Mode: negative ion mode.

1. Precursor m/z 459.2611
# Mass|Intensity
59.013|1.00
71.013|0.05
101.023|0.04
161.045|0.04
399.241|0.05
Tentative formulas, best first: C24H35N4O5- 0.24. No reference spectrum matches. Energy setting: 27.5.

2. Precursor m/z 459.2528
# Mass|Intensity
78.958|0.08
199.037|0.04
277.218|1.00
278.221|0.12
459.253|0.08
Tentatively CCC=CCC=CCC=CCCCCCCCC(=O)OCC(O)COP(=O)(O)OCC or a related isomer (C23H41O7P, [M-H]-). Energy setting: 27.5.
Possible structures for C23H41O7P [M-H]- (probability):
CCC=CCC=CCC=CCCCCCCCC(=O)OCC(O)COP(=O)(O)OCC 0.53
CCC=CCC=CCC=CCCCCCCCC(=O)OC(CO)COP(=O)(O)OCC (in silico) 0.03
something else 0.44
Peak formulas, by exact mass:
459.253 precursor
277.218 C18H29O2-
199.037 C5H12O6P-

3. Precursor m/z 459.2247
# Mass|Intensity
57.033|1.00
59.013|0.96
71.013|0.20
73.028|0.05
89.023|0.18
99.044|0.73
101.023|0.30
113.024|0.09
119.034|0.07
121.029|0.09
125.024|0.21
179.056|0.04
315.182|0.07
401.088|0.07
Tentative formulas, best first: C23H31N4O6- 0.33. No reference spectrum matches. Energy setting: 27.5.

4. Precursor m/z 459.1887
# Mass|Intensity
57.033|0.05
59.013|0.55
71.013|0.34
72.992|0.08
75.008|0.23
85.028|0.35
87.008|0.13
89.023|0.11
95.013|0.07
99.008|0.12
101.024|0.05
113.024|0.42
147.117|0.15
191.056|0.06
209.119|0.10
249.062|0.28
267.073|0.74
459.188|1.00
C21H31O11-; most likely C21H32O11 as [M-H]-. No structure assigned. Energy setting: 27.5.

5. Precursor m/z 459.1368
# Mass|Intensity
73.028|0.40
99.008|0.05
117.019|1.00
Tentative formulas, best first: C17H23N4O11- 0.50. If right, neutral C17H24N4O11, [M-H]-. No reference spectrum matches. Energy setting: 27.5.

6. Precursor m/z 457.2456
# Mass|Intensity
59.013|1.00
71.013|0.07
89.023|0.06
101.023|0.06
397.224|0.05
Tentative formulas, best first: C24H33N4O5- 0.19. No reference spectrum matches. Energy setting: 27.5.

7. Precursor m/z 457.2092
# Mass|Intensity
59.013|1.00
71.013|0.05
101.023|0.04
Tentative formulas, best first: C23H29N4O6- 0.50. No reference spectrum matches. Energy setting: 27.5.

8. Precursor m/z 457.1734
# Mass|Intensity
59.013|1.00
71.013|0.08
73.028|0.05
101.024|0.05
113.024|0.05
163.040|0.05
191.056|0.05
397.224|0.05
Tentative formulas, best first: C22H25N4O7- 0.27. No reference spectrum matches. Energy setting: 27.5.

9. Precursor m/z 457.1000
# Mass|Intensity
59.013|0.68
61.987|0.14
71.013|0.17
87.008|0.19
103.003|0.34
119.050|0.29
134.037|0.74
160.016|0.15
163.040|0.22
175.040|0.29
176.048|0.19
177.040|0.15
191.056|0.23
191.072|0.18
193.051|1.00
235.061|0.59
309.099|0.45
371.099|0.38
Neutral losses: C3H2O3 to 371.099. Tentative formulas, best first: C20H17N4O9- 0.28. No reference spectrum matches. Energy setting: 27.5.

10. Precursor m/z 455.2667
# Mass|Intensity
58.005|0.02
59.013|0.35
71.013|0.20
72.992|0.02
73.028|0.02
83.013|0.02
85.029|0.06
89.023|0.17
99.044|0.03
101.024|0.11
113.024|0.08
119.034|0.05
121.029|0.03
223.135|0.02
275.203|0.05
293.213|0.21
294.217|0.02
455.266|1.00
Tentative formulas, best first: C25H35N4O4- 0.61. If right, neutral C25H36N4O4, [M-H]-. Assuming C25H35N4O4-: peaks explained: 293.213 C18H29O3-, 275.203 C18H27O2-, 223.135 C13H19O3-. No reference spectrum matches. Energy setting: 27.5.

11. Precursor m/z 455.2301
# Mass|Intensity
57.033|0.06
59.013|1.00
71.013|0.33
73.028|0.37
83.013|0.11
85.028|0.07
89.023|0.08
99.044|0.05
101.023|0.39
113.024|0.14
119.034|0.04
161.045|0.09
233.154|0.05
Tentative formulas, best first: C24H31N4O5- 0.41. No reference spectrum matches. Energy setting: 27.5.

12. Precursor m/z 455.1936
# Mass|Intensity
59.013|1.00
Tentative formulas, best first: C23H27N4O6- 0.53. If right, neutral C23H28N4O6, [M-H]-. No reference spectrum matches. Energy setting: 27.5.

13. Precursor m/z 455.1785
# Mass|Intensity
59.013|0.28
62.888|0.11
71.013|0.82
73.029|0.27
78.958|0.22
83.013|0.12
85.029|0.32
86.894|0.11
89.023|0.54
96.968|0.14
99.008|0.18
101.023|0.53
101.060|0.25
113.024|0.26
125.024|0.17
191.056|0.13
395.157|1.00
Neutral losses: C2H4O2 to 395.157. Tentative formulas, best first: C19H27N4O9- 0.30. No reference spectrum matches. Energy setting: 27.5.

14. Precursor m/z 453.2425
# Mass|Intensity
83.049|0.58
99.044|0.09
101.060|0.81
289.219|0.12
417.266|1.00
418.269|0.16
Neutral losses: HCl to 417.266. Tentative formulas, best first: C26H34ClN4O- 0.11. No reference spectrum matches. Energy setting: 27.5.

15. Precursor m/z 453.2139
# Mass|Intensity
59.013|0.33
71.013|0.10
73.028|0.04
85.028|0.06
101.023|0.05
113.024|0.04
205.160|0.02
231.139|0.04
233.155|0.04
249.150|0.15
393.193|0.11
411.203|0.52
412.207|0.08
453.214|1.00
Neutral losses: C2H2O to 411.203, C2H4O2 to 393.193. Tentative formulas, best first: C24H29N4O5- 0.21. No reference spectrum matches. Energy setting: 27.5.

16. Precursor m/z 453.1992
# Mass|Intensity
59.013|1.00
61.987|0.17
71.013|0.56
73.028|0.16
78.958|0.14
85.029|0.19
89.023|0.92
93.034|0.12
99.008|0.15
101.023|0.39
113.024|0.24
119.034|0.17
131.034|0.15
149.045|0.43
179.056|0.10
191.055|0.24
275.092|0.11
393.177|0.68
Tentative formulas, best first: C20H29N4O8- 0.20. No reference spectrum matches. Energy setting: 27.5.

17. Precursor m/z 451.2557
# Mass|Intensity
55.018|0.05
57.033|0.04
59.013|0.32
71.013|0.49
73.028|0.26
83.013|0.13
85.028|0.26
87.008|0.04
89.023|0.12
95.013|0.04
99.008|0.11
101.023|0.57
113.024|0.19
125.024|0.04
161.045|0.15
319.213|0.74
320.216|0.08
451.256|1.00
Neutral losses: C5H8O4 to 319.213. Tentative formulas, best first: C22H35N4O6- 0.08. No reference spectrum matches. Energy setting: 27.5.

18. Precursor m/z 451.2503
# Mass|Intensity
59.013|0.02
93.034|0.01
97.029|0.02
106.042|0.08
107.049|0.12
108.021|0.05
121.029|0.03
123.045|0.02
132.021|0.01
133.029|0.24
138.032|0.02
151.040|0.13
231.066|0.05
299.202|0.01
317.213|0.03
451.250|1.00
By mass alone: 138.032 C5H4N3O2-, 123.045 C7H7O2-, 108.021 C4H2N3O-, 106.042 C5H4N3-. No confident formula. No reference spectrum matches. Energy setting: 27.5.

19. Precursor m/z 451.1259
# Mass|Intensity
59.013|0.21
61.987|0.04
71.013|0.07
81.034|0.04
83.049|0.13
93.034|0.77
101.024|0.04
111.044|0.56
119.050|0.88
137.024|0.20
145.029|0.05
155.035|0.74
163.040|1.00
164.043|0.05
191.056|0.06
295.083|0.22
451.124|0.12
Tentative formulas, best first: C22H19N4O7- 0.34. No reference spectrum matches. Energy setting: 27.5.

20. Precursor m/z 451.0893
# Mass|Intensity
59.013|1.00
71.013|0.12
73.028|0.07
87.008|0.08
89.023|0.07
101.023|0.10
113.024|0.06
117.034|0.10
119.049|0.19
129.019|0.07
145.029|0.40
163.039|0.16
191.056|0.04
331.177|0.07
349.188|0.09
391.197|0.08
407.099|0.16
Ion formula probably C21H15N4O8-. Energy setting: 27.5.
Peak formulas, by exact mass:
407.099 C20H15N4O6- (CO2 lost)
119.049 C6H5N3-•

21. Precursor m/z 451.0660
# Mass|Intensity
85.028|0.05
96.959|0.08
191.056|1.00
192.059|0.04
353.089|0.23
Tentative formulas, best first: C17H16N4O9P- 0.13. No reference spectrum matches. Energy setting: 27.5.

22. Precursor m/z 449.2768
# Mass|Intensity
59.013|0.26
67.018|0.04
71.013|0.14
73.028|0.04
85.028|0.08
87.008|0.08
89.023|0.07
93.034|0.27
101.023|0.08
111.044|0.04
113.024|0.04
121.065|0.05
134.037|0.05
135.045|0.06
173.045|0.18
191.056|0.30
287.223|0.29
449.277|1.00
Neutral losses: C6H10O5 to 287.223. Tentative formulas, best first: C23H37N4O5- 0.47. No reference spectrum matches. Energy setting: 27.5.

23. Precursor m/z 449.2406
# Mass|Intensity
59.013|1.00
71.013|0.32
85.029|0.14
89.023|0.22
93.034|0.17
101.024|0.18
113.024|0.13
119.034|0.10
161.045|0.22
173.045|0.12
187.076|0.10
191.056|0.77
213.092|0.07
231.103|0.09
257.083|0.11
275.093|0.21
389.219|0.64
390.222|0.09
Neutral losses: C2H4O2 to 389.219. Tentative formulas, best first: C22H33N4O6- 0.18. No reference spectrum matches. Energy setting: 27.5.

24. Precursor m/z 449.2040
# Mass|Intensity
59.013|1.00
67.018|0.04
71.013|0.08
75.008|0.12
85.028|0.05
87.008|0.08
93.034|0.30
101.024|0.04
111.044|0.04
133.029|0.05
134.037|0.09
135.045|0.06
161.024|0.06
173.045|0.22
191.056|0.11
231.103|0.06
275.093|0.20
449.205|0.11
Ion formula probably C20H33O11-. The call may need more than this one scan. Energy setting: 27.5.

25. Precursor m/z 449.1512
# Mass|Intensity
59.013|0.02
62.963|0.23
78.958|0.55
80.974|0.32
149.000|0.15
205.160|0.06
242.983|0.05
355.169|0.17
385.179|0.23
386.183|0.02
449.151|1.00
C19H31O8P2-; most likely C19H32O8P2 as [M-H]-. No structure assigned. Energy setting: 27.5.

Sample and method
Species named by the depositors: Solidago canadensis
MS platform: Q Exactive
Study: Reference metabolome of Solidago canadensis, several tissues, redundant spectra removed
